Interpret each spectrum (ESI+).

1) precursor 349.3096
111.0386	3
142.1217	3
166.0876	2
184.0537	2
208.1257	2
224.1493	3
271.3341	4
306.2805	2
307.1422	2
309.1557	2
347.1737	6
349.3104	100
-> Ion formula probably C23H41O2+. A better scan would help confirm this. RT = 8.3 min

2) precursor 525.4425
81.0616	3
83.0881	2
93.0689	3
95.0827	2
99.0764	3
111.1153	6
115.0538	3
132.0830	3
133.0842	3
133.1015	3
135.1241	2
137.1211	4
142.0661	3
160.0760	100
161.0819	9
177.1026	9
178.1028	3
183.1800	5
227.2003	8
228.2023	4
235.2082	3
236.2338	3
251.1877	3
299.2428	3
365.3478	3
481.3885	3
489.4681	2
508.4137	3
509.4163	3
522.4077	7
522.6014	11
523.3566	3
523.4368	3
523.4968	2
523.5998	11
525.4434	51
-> C34H57N2O2+; most likely C34H56N2O2 as [M+H]+. No structure assigned. Likely class: Indoles and derivatives. A better scan would help confirm this. Estimated probability 0.73. RT = 8.7 min.
Peak assignments: 160.0760 C10H10NO+ | 177.1026 C10H13N2O+ | 227.2003 C14H27O2+ | 525.4434 C34H57N2O2+ precursor

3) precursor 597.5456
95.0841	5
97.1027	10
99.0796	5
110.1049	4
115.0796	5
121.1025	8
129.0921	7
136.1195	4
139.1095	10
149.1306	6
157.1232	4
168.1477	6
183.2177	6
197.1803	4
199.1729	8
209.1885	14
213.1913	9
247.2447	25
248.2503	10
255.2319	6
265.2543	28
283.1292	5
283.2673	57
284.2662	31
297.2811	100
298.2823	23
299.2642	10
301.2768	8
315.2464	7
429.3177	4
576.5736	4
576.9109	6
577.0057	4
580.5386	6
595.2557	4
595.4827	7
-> Composition C37H73O5+; not identified further. Much of the strong signal is not assigned to this ion. RT = 10.4 min

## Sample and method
Source: Homo sapiens
Mass spectrometer: maXis
Study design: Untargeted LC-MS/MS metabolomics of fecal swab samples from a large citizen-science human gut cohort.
This injection: material: feces; extract: 90% ethanol, resuspended in 50% methanol; clinical group: healthy
Project: AmericanGut3K dataset
Repository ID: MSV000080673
